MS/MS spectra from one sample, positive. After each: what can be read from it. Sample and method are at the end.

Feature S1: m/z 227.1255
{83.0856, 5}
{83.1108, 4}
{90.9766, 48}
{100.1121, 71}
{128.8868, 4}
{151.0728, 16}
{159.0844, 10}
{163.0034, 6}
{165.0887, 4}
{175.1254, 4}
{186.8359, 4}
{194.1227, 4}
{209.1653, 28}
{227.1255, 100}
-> Small ions: 83.0856 C6H11+. Formula: undetermined. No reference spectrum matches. Eluted at 3.6 min.

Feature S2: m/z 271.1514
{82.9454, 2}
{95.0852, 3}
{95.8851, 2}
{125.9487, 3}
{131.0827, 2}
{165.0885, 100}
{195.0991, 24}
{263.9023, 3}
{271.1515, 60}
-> Formula: undetermined. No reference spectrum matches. Eluted at 2.2 min.

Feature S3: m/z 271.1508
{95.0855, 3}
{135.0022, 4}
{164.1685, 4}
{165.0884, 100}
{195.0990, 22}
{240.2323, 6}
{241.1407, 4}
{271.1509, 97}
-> Candidate ion formulas, none certain: C9H23N2O7+ (score 0.10, explains 74%). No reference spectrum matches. Eluted at 4.9 min.

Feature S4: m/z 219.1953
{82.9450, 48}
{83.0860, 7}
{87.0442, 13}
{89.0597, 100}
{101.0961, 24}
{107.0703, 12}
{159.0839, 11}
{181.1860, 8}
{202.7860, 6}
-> [M+H]+ of C12H26O3; best candidate, uncertain: 1-[2-(2-butoxyethoxy)ethoxy]butane, CCCCOCCOCCOCCCC. Eluted at 5.0 min.
Candidates for C12H26O3 [M+H]+, with the chance of each: 64% 1-[2-(2-butoxyethoxy)ethoxy]butane, CCCCOCCOCCOCCCC; 36% other
Peak formulas, by exact mass: 83.0860: C6H11+; 87.0442: C4H7O2+; 101.0961: C6H13O+; 107.0703: C4H11O3+

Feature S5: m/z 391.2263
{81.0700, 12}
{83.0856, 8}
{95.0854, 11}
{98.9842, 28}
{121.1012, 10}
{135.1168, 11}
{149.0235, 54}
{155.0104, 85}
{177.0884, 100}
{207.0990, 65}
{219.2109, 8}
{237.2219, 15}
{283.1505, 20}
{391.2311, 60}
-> Likely formula C15H30N6O6 ([M+H]+, ion C15H31N6O6+). Eluted at 5.2 min.
Candidates for C15H30N6O6 [M+H]+, with the chance of each: 34% Hexa(methoxymethyl)melamine, COCN(COC)c1nc(N(COC)COC)nc(N(COC)COC)n1; 4% COCN(Cc1nc(N(COC)COC)nc(N(COC)COC)n1)OC; 62% other
Peak formulas, by exact mass: 81.0700: C6H9+; 83.0856: C6H11+; 95.0854: C7H11+; 121.1012: C9H13+; 135.1168: C10H15+; 149.0235: C8H5O3+; 391.2311: C15H31N6O6+ (precursor)

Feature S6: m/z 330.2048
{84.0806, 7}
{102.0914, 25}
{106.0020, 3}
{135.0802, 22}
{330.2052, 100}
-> Tentatively CN(C)CC(O)COc1ccc(C(C)(C)c2ccc(O)cc2)cc1 or a related isomer (C20H27NO3, [M+H]+). Eluted at 3.2 min.
Candidates for C20H27NO3 [M+H]+, with the chance of each: 19% CN(C)CC(O)COc1ccc(C(C)(C)c2ccc(O)cc2)cc1; 7% CCNCC(O)COc1ccc(C(C)(C)c2ccc(O)cc2)cc1 (in silico); 74% other
Peak formulas, by exact mass: 84.0806: C5H10N+; 102.0914: C5H12NO+; 135.0802: C9H11O+; 330.2052: C20H28NO3+ (precursor)

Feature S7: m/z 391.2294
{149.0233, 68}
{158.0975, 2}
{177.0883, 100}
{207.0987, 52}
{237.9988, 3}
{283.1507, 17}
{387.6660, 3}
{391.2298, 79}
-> [M+H]+ of C15H30N6O6, probably Hexa(methoxymethyl)melamine, COCN(COC)c1nc(N(COC)COC)nc(N(COC)COC)n1. Class: Organonitrogen compounds. Eluted at 1.7 min.
Candidates for C15H30N6O6 [M+H]+, with the chance of each: 79% Hexa(methoxymethyl)melamine, COCN(COC)c1nc(N(COC)COC)nc(N(COC)COC)n1; 21% other
Peak formulas, by exact mass: 149.0233: C8H5O3+; 391.2298: C15H31N6O6+ (precursor)

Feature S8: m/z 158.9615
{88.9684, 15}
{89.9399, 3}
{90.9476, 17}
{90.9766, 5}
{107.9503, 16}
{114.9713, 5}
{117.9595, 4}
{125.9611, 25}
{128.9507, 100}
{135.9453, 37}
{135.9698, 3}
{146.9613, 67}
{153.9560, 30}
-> Likely inorganic or metal-containing ion. Eluted at 3.3 min.

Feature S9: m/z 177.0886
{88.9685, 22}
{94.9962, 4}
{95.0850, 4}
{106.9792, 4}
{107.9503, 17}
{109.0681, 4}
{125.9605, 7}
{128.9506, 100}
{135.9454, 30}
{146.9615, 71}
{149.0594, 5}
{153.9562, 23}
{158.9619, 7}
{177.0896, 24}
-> Likely inorganic or metal-containing ion. Eluted at 0.6 min.

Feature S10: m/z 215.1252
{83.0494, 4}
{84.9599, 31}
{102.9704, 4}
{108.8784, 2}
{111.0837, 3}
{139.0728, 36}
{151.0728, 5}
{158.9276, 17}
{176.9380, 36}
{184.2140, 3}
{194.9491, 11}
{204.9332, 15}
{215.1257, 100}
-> Likely inorganic or metal-containing ion. Eluted at 0.5 min.

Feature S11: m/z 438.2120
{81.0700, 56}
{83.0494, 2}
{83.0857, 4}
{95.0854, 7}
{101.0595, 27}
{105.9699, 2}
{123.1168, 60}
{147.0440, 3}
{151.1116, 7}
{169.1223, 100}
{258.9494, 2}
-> Likely formula C22H28O8 ([M+NH4]+, ion C22H32NO8+). Eluted at 3.8 min.
Peak formulas, by exact mass: 81.0700: C6H9+; 83.0857: C6H11+; 95.0854: C7H11+; 101.0595: C5H9O2+; 123.1168: C9H15+; 151.1116: C10H15O+; 169.1223: C10H17O2+

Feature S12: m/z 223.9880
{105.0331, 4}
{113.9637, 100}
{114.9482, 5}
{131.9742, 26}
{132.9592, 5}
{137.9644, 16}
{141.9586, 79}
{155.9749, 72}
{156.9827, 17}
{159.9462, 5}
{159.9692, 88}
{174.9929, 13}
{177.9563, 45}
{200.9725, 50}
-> Likely inorganic or metal-containing ion. Eluted at 5.1 min.

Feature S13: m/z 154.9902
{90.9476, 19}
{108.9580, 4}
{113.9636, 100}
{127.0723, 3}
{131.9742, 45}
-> Likely inorganic or metal-containing ion. Eluted at 3.4 min.

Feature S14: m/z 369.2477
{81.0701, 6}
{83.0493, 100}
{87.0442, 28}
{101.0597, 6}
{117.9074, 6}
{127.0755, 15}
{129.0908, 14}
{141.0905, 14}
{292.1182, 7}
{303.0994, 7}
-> Likely formula C17H36O8 ([M+H]+, ion C17H37O8+). Eluted at 1.5 min.
Candidates for C17H36O8 [M+H]+, with the chance of each: 30% pentaerythritol propoxylate (5/4 PO/OH), CC(O)COCC(COCC(C)O)(COCC(C)O)COCC(C)O; 14% OCCCOCC(COCCCO)(COCCCO)COCCCO; 4% COCCOCC(COCCOC)(COCCOC)COCCOC; 3% CC(CO)OCC(COC(C)CO)(COC(C)CO)COC(C)CO; 49% other
Peak formulas, by exact mass: 81.0701: C6H9+; 83.0493: C5H7O+; 87.0442: C4H7O2+; 101.0597: C5H9O2+; 127.0755: C7H11O2+; 129.0908: C7H13O2+; 141.0905: C8H13O2+

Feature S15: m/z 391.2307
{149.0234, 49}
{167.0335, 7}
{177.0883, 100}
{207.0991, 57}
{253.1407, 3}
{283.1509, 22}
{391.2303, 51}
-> [M+H]+ of C15H30N6O6, probably Hexa(methoxymethyl)melamine, COCN(COC)c1nc(N(COC)COC)nc(N(COC)COC)n1. Eluted at 4.0 min.
Candidates for C15H30N6O6 [M+H]+, with the chance of each: 79% Hexa(methoxymethyl)melamine, COCN(COC)c1nc(N(COC)COC)nc(N(COC)COC)n1; 21% other
Peak formulas, by exact mass: 149.0234: C8H5O3+; 167.0335: C8H7O4+; 391.2303: C15H31N6O6+ (precursor)

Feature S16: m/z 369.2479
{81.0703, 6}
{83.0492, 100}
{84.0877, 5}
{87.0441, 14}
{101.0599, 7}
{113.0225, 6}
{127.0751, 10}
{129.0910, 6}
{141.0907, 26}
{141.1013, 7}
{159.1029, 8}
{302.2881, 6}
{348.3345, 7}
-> Likely formula C17H36O8 ([M+H]+, ion C17H37O8+). Eluted at 0.8 min.
Candidates for C17H36O8 [M+H]+, with the chance of each: 30% pentaerythritol propoxylate (5/4 PO/OH), CC(O)COCC(COCC(C)O)(COCC(C)O)COCC(C)O; 14% OCCCOCC(COCCCO)(COCCCO)COCCCO; 4% COCCOCC(COCCOC)(COCCOC)COCCOC; 3% CC(CO)OCC(COC(C)CO)(COC(C)CO)COC(C)CO; 49% other
Peak formulas, by exact mass: 81.0703: C6H9+; 83.0492: C5H7O+; 87.0441: C4H7O2+; 101.0599: C5H9O2+; 113.0225: C5H5O3+; 127.0751: C7H11O2+; 129.0910: C7H13O2+; 141.0907: C8H13O2+; 159.1029: C8H15O3+

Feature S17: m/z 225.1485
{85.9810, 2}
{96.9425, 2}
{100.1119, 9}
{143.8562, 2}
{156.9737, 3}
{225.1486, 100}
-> Best ion formula, uncertain: C13H21O3+. This scan alone may not settle the call. Eluted at 4.2 min.

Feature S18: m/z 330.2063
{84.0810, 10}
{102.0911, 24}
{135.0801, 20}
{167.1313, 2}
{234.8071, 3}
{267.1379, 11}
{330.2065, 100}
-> Tentatively CN(C)CC(O)COc1ccc(C(C)(C)c2ccc(O)cc2)cc1 or a related isomer (C20H27NO3, [M+H]+). Class: Benzene and substituted derivatives. Eluted at 0.4 min.
Candidates for C20H27NO3 [M+H]+, with the chance of each: 22% CN(C)CC(O)COc1ccc(C(C)(C)c2ccc(O)cc2)cc1; 7% CCNCC(O)COc1ccc(C(C)(C)c2ccc(O)cc2)cc1 (in silico); 71% other
Peak formulas, by exact mass: 84.0810: C5H10N+; 102.0911: C5H12NO+; 135.0801: C9H11O+; 267.1379: C18H19O2+; 330.2065: C20H28NO3+ (precursor)

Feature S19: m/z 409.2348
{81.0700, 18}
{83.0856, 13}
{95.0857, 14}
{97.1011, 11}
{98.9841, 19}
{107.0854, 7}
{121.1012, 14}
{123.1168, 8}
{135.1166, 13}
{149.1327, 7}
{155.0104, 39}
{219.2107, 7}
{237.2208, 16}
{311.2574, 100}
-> A weak lead: LPA 16:1, C19H37O7P, [M+H]+. Eluted at 5.1 min.
Peak formulas, by exact mass: 81.0700: C6H9+; 83.0856: C6H11+; 95.0857: C7H11+; 97.1011: C7H13+; 98.9841: H4O4P+; 107.0854: C8H11+; 121.1012: C9H13+; 123.1168: C9H15+; 135.1166: C10H15+; 149.1327: C11H17+; 155.0104: C3H8O5P+; 219.2107: C16H27+; 237.2208: C16H29O+; 311.2574: C19H35O3+

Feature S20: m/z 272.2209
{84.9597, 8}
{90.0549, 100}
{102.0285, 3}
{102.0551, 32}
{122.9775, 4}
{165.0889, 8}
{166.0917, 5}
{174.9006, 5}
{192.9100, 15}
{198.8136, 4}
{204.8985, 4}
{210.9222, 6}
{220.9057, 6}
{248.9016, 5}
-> Tentatively 2-(dodecanoylamino)propanoic acid, CCCCCCCCCCCC(=O)NC(C)C(=O)O or a related isomer (C15H29NO3, [M+H]+). Class: Carboxylic acids and derivatives. Eluted at 1.7 min.
Peak formulas, by exact mass: 90.0549: C3H8NO2+; 102.0551: C4H8NO2+

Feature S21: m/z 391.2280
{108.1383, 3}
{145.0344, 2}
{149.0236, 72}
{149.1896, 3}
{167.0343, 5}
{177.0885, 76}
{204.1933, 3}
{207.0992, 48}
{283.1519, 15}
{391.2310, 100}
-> [M+H]+ of C15H30N6O6, probably Hexa(methoxymethyl)melamine, COCN(COC)c1nc(N(COC)COC)nc(N(COC)COC)n1. Eluted at 0.8 min.
Candidates for C15H30N6O6 [M+H]+, with the chance of each: 79% Hexa(methoxymethyl)melamine, COCN(COC)c1nc(N(COC)COC)nc(N(COC)COC)n1; 21% other
Peak formulas, by exact mass: 149.0236: C8H5O3+; 177.0885: C7H9N6+; 283.1519: C13H21N3O4+•; 391.2310: C15H31N6O6+ (precursor)

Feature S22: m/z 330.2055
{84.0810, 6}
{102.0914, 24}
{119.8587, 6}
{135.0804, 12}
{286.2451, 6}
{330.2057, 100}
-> Likely formula C20H27NO3 ([M+H]+, ion C20H28NO3+). Eluted at 2.6 min.
Candidates for C20H27NO3 [M+H]+, with the chance of each: 37% COc1cccc(CCc2ccccc2OCC(O)CN(C)C)c1; 13% CN(C)CC(O)COc1ccc(C(C)(C)c2ccc(O)cc2)cc1; 7% COc1cccc(CCc2ccccc2OC(C(C)O)N(C)C)c1; 3% COc1cccc(C(C)c2ccccc2OCC(O)CN(C)C)c1; 40% other
Peak formulas, by exact mass: 84.0810: C5H10N+; 102.0914: C5H12NO+; 135.0804: C9H11O+; 330.2057: C20H28NO3+ (precursor)

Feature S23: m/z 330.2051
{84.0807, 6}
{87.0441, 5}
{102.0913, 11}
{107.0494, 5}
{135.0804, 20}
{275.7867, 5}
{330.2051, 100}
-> Tentatively CN(C)CC(O)COc1ccc(C(C)(C)c2ccc(O)cc2)cc1 or a related isomer (C20H27NO3, [M+H]+). Class: Benzene and substituted derivatives. Eluted at 1.9 min.
Candidates for C20H27NO3 [M+H]+, with the chance of each: 21% CN(C)CC(O)COc1ccc(C(C)(C)c2ccc(O)cc2)cc1; 7% CCNCC(O)COc1ccc(C(C)(C)c2ccc(O)cc2)cc1 (in silico); 72% other
Peak formulas, by exact mass: 84.0807: C5H10N+; 87.0441: C4H7O2+; 102.0913: C5H12NO+; 107.0494: C7H7O+; 135.0804: C9H11O+; 330.2051: C20H28NO3+ (precursor)

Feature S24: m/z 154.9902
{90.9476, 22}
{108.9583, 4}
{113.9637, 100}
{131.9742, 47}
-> Likely inorganic or metal-containing ion. Eluted at 4.2 min.

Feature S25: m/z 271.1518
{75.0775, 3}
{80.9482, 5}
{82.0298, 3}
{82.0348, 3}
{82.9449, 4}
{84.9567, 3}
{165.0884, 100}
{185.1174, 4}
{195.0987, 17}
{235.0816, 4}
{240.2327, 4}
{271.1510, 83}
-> Formula: undetermined. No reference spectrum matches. Eluted at 4.4 min.

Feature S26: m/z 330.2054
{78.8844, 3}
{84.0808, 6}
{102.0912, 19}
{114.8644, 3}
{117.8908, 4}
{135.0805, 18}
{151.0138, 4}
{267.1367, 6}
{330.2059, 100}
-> Tentatively CN(C)CC(O)COc1ccc(C(C)(C)c2ccc(O)cc2)cc1 or a related isomer (C20H27NO3, [M+H]+). Class: Benzene and substituted derivatives. Eluted at 1.1 min.
Candidates for C20H27NO3 [M+H]+, with the chance of each: 21% CN(C)CC(O)COc1ccc(C(C)(C)c2ccc(O)cc2)cc1; 7% CCNCC(O)COc1ccc(C(C)(C)c2ccc(O)cc2)cc1 (in silico); 72% other
Peak formulas, by exact mass: 84.0808: C5H10N+; 102.0912: C5H12NO+; 135.0805: C9H11O+; 267.1367: C18H19O2+; 330.2059: C20H28NO3+ (precursor)

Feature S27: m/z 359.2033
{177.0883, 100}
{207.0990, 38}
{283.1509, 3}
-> The ion is C14H27N6O5+. Eluted at 4.5 min.
Candidates for C14H28N6O6 [M+H-H2O]+, with the chance of each: 30% COCN(CO)c1nc(N(COC)COC)nc(N(COC)COC)n1; 70% other
Peak formulas, by exact mass: 207.0990: C7H15N2O5+

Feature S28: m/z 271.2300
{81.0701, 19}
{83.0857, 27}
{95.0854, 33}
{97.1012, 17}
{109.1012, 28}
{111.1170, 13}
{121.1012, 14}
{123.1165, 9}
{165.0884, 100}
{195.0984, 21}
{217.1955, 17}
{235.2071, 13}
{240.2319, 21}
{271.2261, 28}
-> Formula: undetermined. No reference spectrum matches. Eluted at 5.2 min.

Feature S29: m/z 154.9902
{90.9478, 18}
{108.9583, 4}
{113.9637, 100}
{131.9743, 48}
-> Likely inorganic or metal-containing ion. Eluted at 2.5 min.

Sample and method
MS platform: Q-Exactive
Study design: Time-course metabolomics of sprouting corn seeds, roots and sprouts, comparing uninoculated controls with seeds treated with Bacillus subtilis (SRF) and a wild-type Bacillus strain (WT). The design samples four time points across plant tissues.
Run type: blank
Dataset: Corn Time Laps II
Tags: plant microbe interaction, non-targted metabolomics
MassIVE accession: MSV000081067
